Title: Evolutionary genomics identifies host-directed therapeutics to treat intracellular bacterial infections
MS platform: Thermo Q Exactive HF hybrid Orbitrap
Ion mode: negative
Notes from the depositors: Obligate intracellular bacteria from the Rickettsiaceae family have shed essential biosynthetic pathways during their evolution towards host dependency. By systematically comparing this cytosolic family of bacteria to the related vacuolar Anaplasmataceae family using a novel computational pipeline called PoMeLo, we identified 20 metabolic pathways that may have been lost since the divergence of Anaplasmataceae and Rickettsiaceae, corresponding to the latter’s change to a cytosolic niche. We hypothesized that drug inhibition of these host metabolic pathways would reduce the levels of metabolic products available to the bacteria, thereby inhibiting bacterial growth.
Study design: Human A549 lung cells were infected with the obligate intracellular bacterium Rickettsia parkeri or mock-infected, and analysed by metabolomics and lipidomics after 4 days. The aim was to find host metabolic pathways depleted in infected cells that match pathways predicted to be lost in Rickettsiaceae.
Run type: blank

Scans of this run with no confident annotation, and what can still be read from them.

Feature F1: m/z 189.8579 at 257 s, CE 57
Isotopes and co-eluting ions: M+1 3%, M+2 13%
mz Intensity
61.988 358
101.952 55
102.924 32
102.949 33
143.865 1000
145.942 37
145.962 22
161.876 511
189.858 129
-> Likely inorganic or metal-containing ion. This scan alone may not settle the call. Confidence 0.78.

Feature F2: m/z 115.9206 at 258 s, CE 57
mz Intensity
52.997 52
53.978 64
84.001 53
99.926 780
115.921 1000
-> Likely inorganic or metal-containing ion. Confidence 0.65.

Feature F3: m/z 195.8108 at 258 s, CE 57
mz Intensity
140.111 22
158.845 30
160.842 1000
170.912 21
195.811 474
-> Likely inorganic or metal-containing ion. Confidence 0.65.

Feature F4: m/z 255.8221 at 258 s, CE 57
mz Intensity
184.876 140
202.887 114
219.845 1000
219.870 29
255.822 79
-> Likely inorganic or metal-containing ion. Confidence 0.80.

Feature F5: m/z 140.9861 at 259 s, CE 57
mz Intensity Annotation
96.960 1000 HO4S- (loss of C2H4O)
105.111 130
140.986 547 C2H5O5S- precursor
-> C2H5O5S-; most likely C2H6O5S as [M-H]-. No structure assigned. This scan alone may not settle the call. Confidence 0.84.
Candidates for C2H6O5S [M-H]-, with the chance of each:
2-hydroxyethyl hydrogen sulfate, O=S(=O)(O)OCCO: 0.30
1-hydroxyethyl hydrogen sulfate, CC(O)OS(=O)(=O)O: 0.10
2-hydroperoxyethanesulfonic acid, O=S(=O)(O)CCOO: 0.05
methoxymethyl hydrogen sulfate, COCOS(=O)(=O)O: 0.05
something else: 0.50

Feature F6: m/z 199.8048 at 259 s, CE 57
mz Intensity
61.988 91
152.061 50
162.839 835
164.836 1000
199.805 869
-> Likely inorganic or metal-containing ion. This scan alone may not settle the call. Confidence 0.78.

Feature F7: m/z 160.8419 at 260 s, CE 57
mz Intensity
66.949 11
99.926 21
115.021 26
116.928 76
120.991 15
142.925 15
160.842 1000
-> Likely inorganic or metal-containing ion. This scan alone may not settle the call. Confidence 0.78.

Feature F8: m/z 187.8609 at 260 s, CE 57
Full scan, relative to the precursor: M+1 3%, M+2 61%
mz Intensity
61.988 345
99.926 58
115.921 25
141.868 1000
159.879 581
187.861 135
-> Likely inorganic or metal-containing ion. Confidence 0.80.
